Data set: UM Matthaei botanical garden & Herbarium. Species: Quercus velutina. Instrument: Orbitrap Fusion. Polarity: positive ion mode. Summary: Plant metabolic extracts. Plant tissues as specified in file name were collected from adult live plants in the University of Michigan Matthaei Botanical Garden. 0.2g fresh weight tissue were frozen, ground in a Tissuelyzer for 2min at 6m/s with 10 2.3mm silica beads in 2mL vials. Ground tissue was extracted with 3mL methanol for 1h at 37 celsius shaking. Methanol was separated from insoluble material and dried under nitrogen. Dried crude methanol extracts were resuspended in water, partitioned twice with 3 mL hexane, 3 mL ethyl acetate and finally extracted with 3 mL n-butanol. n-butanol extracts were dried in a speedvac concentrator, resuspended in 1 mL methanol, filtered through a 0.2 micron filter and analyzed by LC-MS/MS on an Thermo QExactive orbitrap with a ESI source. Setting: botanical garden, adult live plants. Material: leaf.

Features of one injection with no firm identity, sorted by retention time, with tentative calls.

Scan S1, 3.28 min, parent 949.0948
(276.0271 : 144) = C13H8O7+•
(277.0348 : 528) = C13H9O7+
(303.0139 : 478)
(421.0193 : 169)
(439.0300 : 999) = C21H11O11+
(451.0293 : 237)
(469.0408 : 345) = C22H13O12+
(489.0461 : 236) = C25H13O11+
(493.0387 : 231) = C24H13O12+
(495.0184 : 529)
(499.0313 : 115)
(505.0404 : 595) = C25H13O12+
(517.0392 : 451)
(535.0528 : 538) = C26H15O13+
Result: [M+H]+ of C42H28O26; a weak lead is COC1c2c(O)c(O)c(O)c3c2C(=O)OC1C1OC(=O)c2c(c(O)c(O)c(O)c2-3)-c2c(cc(O)c(O)c2O)C(=O)OC2COC(=O)c3cc(O)c(O)c(O)c3-c3c(cc(O)c(O)c3O)C(=O)OC21 or something close to it. Confidence 0.51.

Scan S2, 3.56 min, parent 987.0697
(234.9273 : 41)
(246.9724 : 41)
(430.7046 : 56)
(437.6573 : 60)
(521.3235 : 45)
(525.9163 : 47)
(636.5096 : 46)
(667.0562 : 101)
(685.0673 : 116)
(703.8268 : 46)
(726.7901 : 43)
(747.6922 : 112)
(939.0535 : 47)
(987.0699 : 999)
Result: Tentative composition C42H28NaO27+. Another ion of the same compound would help confirm this.

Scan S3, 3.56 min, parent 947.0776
(277.0336 : 163) = C13H9O7+
(303.0137 : 327)
(381.0231 : 70)
(407.0013 : 73)
(409.0183 : 291)
(421.0198 : 102)
(434.9987 : 124)
(437.0139 : 150)
(449.0145 : 82)
(465.0095 : 119)
(497.0347 : 71) = C23H13O13+
(515.0192 : 73)
(627.0612 : 109) = C28H19O17+
(645.0721 : 999)
Result: Tentative composition C42H27O26+. Confidence 0.60.

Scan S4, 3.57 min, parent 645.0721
(85.0292 : 149) = C4H5O2+
(163.0017 : 162)
(303.0136 : 288)
(381.0244 : 157)
(393.0252 : 110)
(409.0193 : 582)
(421.0177 : 238)
(434.9936 : 164)
(437.0127 : 300)
(446.9975 : 114)
(449.0133 : 168)
(465.0085 : 332)
(601.0825 : 150) = C27H21O16+
(645.0729 : 999) = C28H21O18+ precursor
Result: C28H21O18+; most likely C28H20O18 as [M+H]+. No structure assigned. Likely class: Tannins. Confidence 0.80.

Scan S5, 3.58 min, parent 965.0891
(277.0346 : 222) = C13H9O7+
(303.0137 : 999)
(381.0235 : 128)
(409.0191 : 339)
(421.0186 : 144)
(434.9922 : 140)
(437.0138 : 207)
(446.9912 : 113) = C11H11O19+
(449.0096 : 150)
(465.0089 : 210)
(487.0360 : 123) = C18H15O16+
(601.0823 : 134) = C27H21O16+
(627.0612 : 118) = C28H19O17+
(645.0724 : 760) = C28H21O18+
Result: C42H29O27+; most likely C42H28O27 as [M+H]+. No structure assigned. Confidence 0.89.

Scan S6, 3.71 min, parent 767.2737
(163.0388 : 54) = C9H7O3+
(277.0343 : 207) = C13H9O7+
(303.0137 : 251)
(395.1314 : 999) = C17H24NaO9+
Result: Tentative composition C34H48NaO18+. Confidence 0.86.

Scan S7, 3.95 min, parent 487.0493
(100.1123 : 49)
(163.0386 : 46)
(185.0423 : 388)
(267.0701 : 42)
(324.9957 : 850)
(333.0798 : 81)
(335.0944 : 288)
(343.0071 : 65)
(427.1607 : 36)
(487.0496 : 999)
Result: Mass differences fit C6H10O5 to 324.9957. Low-mass fragments fit 100.1123 C6H14N+.

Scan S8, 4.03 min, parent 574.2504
(131.0494 : 365) = C9H7O+
(163.0755 : 999) = C10H11O2+
(167.0706 : 77) = C9H11O3+
(179.0705 : 76) = C10H11O3+
(197.0811 : 126) = C10H13O4+
(327.1233 : 42)
Result: Tentative composition C26H40NO13+. Another ion of the same compound would help confirm this. Confidence 0.76.

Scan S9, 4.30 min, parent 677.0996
(85.0288 : 319) = C4H5O2+
(163.0022 : 296)
(303.0134 : 528)
(405.0260 : 186)
(409.0176 : 478)
(421.0185 : 833)
(449.0142 : 999)
(451.0307 : 211)
(453.0461 : 285) = C22H13O11+
(465.0086 : 679)
(481.0418 : 743) = C23H13O12+
(525.0311 : 201) = C24H13O14+
(601.0809 : 357) = C27H21O16+
(659.0859 : 648) = C29H23O18+
Result: C29H25O19+; most likely C29H24O19 as [M+H]+. No structure assigned. Confidence 0.89.
Ranked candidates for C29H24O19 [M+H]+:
  CCOC(=O)C1(O)C(=O)C2=C3C(=O)OC(C2O)C2OC(=O)c4c(c(O)c(O)c(O)c4C31)-c1c(cc(O)c(O)c1O)C(=O)OC(CO)C2O: 0.15
  not listed: 0.85

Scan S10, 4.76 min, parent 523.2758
(109.0287 : 142) = C6H5O2+
(121.0649 : 132) = C8H9O+
(127.0392 : 278) = C6H7O3+
(143.0704 : 108) = C7H11O3+
(147.1169 : 108) = C11H15+
(187.0603 : 98) = C8H11O5+
(189.1280 : 112) = C13H17O+
(193.1224 : 248) = C12H17O2+
(207.1383 : 183) = C13H19O2+
(211.1331 : 263) = C12H19O3+
(217.1224 : 700) = C14H17O2+
(235.1330 : 999) = C14H19O3+
(253.1436 : 797) = C14H21O4+
(379.1747 : 95)
Result: Tentative composition C24H43O12+. Another ion of the same compound would help confirm this. Confidence 0.57.

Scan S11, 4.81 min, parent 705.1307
(85.0291 : 186) = C4H5O2+
(303.0135 : 288)
(381.0269 : 181)
(409.0183 : 766)
(421.0179 : 343)
(423.0358 : 268) = C21H11O10+
(434.9969 : 195)
(437.0123 : 482)
(439.0310 : 301) = C21H11O11+
(449.0105 : 317)
(465.0083 : 638)
(467.0261 : 200)
(487.0312 : 179)
(687.1190 : 999) = C31H27O18+
Result: [M+H]+ of C31H28O19; a weak lead is CCOC(=O)C1(O)C(=O)C2=C3C(=O)OC(C2OCC)C2OC(=O)c4c(c(O)c(O)c(O)c4C31)-c1c(cc(O)c(O)c1O)C(=O)OC(CO)C2O or something close to it. Confidence 0.58.
Ranked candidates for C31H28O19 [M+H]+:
  CCOC(=O)C1(O)C(=O)C2=C3C(=O)OC(C2OCC)C2OC(=O)c4c(c(O)c(O)c(O)c4C31)-c1c(cc(O)c(O)c1O)C(=O)OC(CO)C2O: 0.41
  not listed: 0.59

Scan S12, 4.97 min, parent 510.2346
(137.0598 : 121) = C8H9O2+
(151.0755 : 85) = C9H11O2+
(163.0754 : 538) = C10H11O2+
(177.0911 : 999) = C11H13O2+
(189.0911 : 42) = C12H13O2+
(195.1015 : 48) = C11H15O3+
(221.1173 : 256) = C13H17O3+
(287.1276 : 122) = C17H19O4+
(313.1434 : 107) = C19H21O4+
(331.1542 : 283) = C19H23O5+
Result: [M+NH4]+ of C25H32O10; a weak lead is COc1cc(C2Oc3c(OC)cc(CCCO)cc3C2COC2OCC(O)C(O)C2O)ccc1O or something close to it. Confidence 0.52.
Ranked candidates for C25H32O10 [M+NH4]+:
  COc1cc(C2Oc3c(OC)cc(CCCO)cc3C2COC2OCC(O)C(O)C2O)ccc1O: 0.37
  COc1cc(C2Oc3c(OC)cc(CCCO)cc3C2COC2OC(CO)C(O)C2O)ccc1O: 0.03
  COc1cc(C2Oc3c(OC)cc(CCCOC4OCC(O)C(O)C4O)cc3C2CO)ccc1O (in silico): 0.03
  not listed: 0.57

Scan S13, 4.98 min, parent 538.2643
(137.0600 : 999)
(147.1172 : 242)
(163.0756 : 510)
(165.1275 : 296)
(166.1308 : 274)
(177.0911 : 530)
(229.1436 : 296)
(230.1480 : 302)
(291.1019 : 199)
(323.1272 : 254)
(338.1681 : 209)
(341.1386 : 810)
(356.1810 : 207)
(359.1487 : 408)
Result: Low-mass fragments fit 147.1172 C11H15+.

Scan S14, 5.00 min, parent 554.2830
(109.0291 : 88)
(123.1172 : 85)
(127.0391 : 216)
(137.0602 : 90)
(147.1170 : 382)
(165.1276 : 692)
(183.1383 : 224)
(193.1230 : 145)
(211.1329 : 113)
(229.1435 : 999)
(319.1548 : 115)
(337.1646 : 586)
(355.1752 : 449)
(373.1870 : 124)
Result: Low-mass fragments fit 147.1170 C11H15+, 123.1172 C9H15+, 109.0291 C6H5O2+.

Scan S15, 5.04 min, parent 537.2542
(81.0705 : 147) = C6H9+
(109.0289 : 165) = C6H5O2+
(121.1013 : 93) = C9H13+
(123.1172 : 151) = C9H15+
(127.0392 : 285) = C6H7O3+
(147.1169 : 755) = C11H15+
(165.1276 : 895) = C11H17O+
(183.1382 : 285) = C11H19O2+
(193.1227 : 195) = C12H17O2+
(211.1332 : 184) = C12H19O3+
(229.1436 : 999) = C12H21O4+
(337.1648 : 537)
(355.1753 : 497) = C18H27O7+
(375.2145 : 149)
Result: Tentative composition C24H41O13+. Confidence 0.79.

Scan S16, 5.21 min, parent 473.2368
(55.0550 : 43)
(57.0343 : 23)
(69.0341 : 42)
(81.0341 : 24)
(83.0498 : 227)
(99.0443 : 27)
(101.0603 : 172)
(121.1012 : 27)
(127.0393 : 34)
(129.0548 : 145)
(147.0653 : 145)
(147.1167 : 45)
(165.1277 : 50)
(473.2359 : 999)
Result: Candidate ion formulas, none certain: C23H37O10+ (score 0.86, explains 94%). If C23H37O10+: fragment formulas: 165.1277 C11H17O+, 147.1167 C11H15+, 147.0653 C6H11O4+, 129.0548 C6H9O3+, 127.0393 C6H7O3+, 121.1012 C9H13+, 101.0603 C5H9O2+, 99.0443 C5H7O2+, 83.0498 C5H7O+, 81.0341 C5H5O+, 69.0341 C4H5O+, 57.0343 C3H5O+, 55.0550 C4H7+.

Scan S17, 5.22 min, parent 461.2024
(81.0705 : 290) = C6H9+
(85.0290 : 231) = C4H5O2+
(97.0289 : 134) = C5H5O2+
(105.0702 : 176) = C8H9+
(121.1013 : 117) = C9H13+
(123.1171 : 251) = C9H15+
(141.0183 : 172) = C6H5O4+
(147.1169 : 999) = C11H15+
(165.1276 : 978) = C11H17O+
(183.1379 : 161) = C11H19O2+
(215.0554 : 158) = C9H11O6+
(229.1436 : 339) = C12H21O4+
(267.1590 : 208) = C15H23O4+
(285.1697 : 546) = C15H25O5+
Result: Tentative composition C21H33O11+. Confidence 0.78.

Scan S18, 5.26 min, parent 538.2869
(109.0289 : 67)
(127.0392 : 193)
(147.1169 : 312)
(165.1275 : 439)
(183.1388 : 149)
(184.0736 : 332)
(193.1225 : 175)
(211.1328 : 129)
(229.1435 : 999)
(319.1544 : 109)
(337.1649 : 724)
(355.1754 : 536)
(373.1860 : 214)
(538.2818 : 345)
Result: Low-mass fragments fit 147.1169 C11H15+, 127.0392 C6H7O3+, 109.0289 C6H5O2+.

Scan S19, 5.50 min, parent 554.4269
(81.0705 : 215) = C6H9+
(95.0860 : 294) = C7H11+
(109.1016 : 279) = C8H13+
(111.1172 : 272) = C8H15+
(123.1172 : 259) = C9H15+
(125.1328 : 376) = C9H17+
(137.1327 : 345) = C10H17+
(149.1327 : 182) = C11H17+
(151.1482 : 296) = C11H19+
(165.1640 : 173) = C12H21+
(169.1587 : 180) = C11H21O+
(275.2732 : 232) = C20H35+
(293.2840 : 999) = C20H37O+
(311.2947 : 204)
Result: C28H60NO9+; most likely C28H56O9 as [M+NH4]+. No structure assigned. Confidence 0.80.

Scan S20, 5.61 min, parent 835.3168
(65.9574 : 53)
(85.0863 : 61)
(179.9766 : 61)
(205.0474 : 659) = C9H10NaO4+
(236.8719 : 64)
(335.2580 : 97)
(425.1572 : 282) = C22H26NaO7+
(429.1496 : 96) = C30H21O3+
(485.1959 : 70)
(638.2309 : 114)
(645.7061 : 94)
(670.4954 : 87)
(690.8126 : 76)
(835.3115 : 999) = C42H52NaO16+ precursor
Result: C42H52NaO16+; most likely C42H52O16 as [M+Na]+. No structure assigned. A better scan would help confirm this. Confidence 0.71.
Ranked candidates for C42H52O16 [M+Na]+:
  COc1cc(C(O)C(CO)Oc2c(OC)cc(C(O)C(CO)Oc3c(OC)cc(C4Oc5c(OC)cc(CCCO)cc5C4CO)cc3OC)cc2OC)ccc1O (in silico): 0.14
  not listed: 0.86

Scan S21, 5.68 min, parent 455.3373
(69.0707 : 559) = C5H9+
(81.0705 : 547) = C6H9+
(83.0862 : 459) = C6H11+
(85.0291 : 356) = C4H5O2+
(95.0861 : 847) = C7H11+
(97.1018 : 400) = C7H13+
(107.0860 : 452) = C8H11+
(109.1015 : 724) = C8H13+
(123.1171 : 537) = C9H15+
(135.1171 : 509) = C10H15+
(149.1329 : 481) = C11H17+
(205.1950 : 416) = C15H25+
(437.3269 : 999) = C26H45O5+
(455.3332 : 426) = C26H47O6+ precursor
Result: Tentative composition C26H47O6+. Confidence 0.60.

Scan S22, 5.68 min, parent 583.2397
(81.0341 : 221) = C5H5O+
(81.0706 : 247) = C6H9+
(105.0703 : 148) = C8H9+
(109.0288 : 294) = C6H5O2+
(119.0859 : 141) = C9H11+
(123.1171 : 199) = C9H15+
(127.0392 : 298) = C6H7O3+
(137.0234 : 284) = C7H5O3+
(147.1170 : 999) = C11H15+
(165.1274 : 948) = C11H17O+
(193.1221 : 177) = C12H17O2+
(229.1436 : 441) = C12H21O4+
(267.1595 : 314) = C15H23O4+
(355.1751 : 131) = C18H27O7+
Result: Tentative composition C28H39O13+. Confidence 0.58.

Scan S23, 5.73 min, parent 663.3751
(125.0968 : 40) = C8H13O+
(195.0651 : 60) = C10H11O4+
(317.9413 : 44)
(335.2582 : 68) = C21H35O3+
(401.6918 : 51)
(483.3090 : 256) = C30H43O5+
(501.3221 : 753) = C30H45O6+
(663.3745 : 999) = C36H55O11+ precursor
Result: Tentative composition C36H55O11+. Confidence 0.68.
Ranked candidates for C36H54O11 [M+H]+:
  CC(C)(O)CCC(=O)C(C)(O)C1CCC2(C)C3CC=C4C(C=C(OC5OC(CO)C(O)C(O)C5O)C(=O)C4(C)C)C3(C)C(=O)CC12C: 0.11
  not listed: 0.89

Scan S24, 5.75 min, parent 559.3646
(81.0341 : 161) = C5H5O+
(81.0705 : 162) = C6H9+
(107.0858 : 158) = C8H11+
(119.0858 : 196) = C9H11+
(133.1014 : 155) = C10H13+
(147.1170 : 168) = C11H15+
(193.1226 : 372) = C12H17O2+
(211.1332 : 282) = C12H19O3+
(257.1906 : 214) = C18H25O+
(267.1594 : 501) = C15H23O4+
(275.2010 : 812) = C18H27O2+
(349.2370 : 244) = C21H33O4+
(541.3536 : 777) = C33H49O6+
(559.3616 : 999) = C33H51O7+ precursor
Result: Tentative composition C33H51O7+. Confidence 0.65.

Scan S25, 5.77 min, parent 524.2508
(137.0598 : 597) = C8H9O2+
(151.0755 : 613) = C9H11O2+
(153.0547 : 691) = C8H9O3+
(163.0753 : 69) = C10H11O2+
(165.0910 : 305) = C10H13O2+
(171.0805 : 165) = C12H11O+
(181.0858 : 77) = C10H13O3+
(203.1067 : 936) = C13H15O2+
(221.1173 : 779) = C13H17O3+
(327.1591 : 999) = C20H23O4+
(345.1695 : 417) = C20H25O5+
(346.2438 : 69)
Result: [M+NH4]+ of C26H34O10; a weak lead is COc1cc(C2OC(c3ccc(OC4OC(CO)C(O)C(O)C4O)c(OC)c3)C(C)C2C)ccc1O or something close to it. Confidence 0.51.
Ranked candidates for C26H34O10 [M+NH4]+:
  COc1cc(C2OC(c3ccc(OC4OC(CO)C(O)C(O)C4O)c(OC)c3)C(C)C2C)ccc1O: 0.34
  not listed: 0.66

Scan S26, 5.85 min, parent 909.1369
(103.0396 : 111) = C4H7O3+
(153.0177 : 115) = C7H5O4+
(277.0345 : 999) = C13H9O7+
(303.0141 : 439)
(313.0345 : 75) = C16H9O7+
(327.0122 : 85)
(329.0298 : 84) = C16H9O8+
(335.2829 : 72)
(341.0290 : 517) = C17H9O8+
(367.0085 : 658)
(369.0247 : 149)
(407.0415 : 133) = C21H11O9+
(413.0135 : 173)
(469.0756 : 205) = C23H17O11+
Result: C41H33O24+; most likely C41H32O24 as [M+H]+. No structure assigned. Confidence 0.75.

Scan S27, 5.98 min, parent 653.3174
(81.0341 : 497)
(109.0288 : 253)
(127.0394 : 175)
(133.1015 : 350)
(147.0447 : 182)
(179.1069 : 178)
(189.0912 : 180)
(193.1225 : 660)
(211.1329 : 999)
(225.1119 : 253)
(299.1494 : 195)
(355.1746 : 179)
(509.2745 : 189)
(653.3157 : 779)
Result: Candidate ion formulas, none certain: C33H49O13+ (score 0.69, explains 100%). If right, neutral C33H48O13, [M+H]+. If C33H49O13+: main product ions: 509.2745 C27H41O9+, 355.1746 C18H27O7+, 299.1494 C15H23O6+, 225.1119 C12H17O4+, 211.1329 C12H19O3+, 193.1225 C12H17O2+, 189.0912 C12H13O2+, 179.1069 C11H15O2+, 147.0447 C9H7O2+, 133.1015 C10H13+, 127.0394 C6H7O3+, 109.0288 C6H5O2+, 81.0341 C5H5O+.

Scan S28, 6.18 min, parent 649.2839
(69.0343 : 28) = C4H5O+
(139.9332 : 28)
(189.0536 : 31)
(198.9964 : 24)
(229.7344 : 25)
(234.0934 : 26)
(256.2862 : 31)
(274.9928 : 27)
(287.0547 : 222) = C15H11O6+
(396.1388 : 205) = C17H25NaO9+•
(397.1468 : 41) = C17H26NaO9+
(561.6354 : 30)
(606.6500 : 28)
(649.2825 : 999) = C31H46NaO13+ precursor
Result: C31H46NaO13+; most likely C31H46O13 as [M+Na]+. No structure assigned. Another ion of the same compound would help confirm this. Confidence 0.84.

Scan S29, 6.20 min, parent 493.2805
(67.0550 : 186) = C5H7+
(81.0705 : 239) = C6H9+
(93.0704 : 179) = C7H9+
(133.1013 : 302) = C10H13+
(135.1172 : 152) = C10H15+
(149.1326 : 218) = C11H17+
(161.0963 : 200) = C11H13O+
(163.1118 : 212) = C11H15O+
(179.1064 : 143) = C11H15O2+
(193.1222 : 201) = C12H17O2+
(211.1327 : 154) = C12H19O3+
(225.1121 : 165) = C12H17O4+
(227.1280 : 390) = C12H19O4+
(493.2803 : 999) = C27H41O8+ precursor
Result: Tentative composition C27H41O8+. Confidence 0.79.
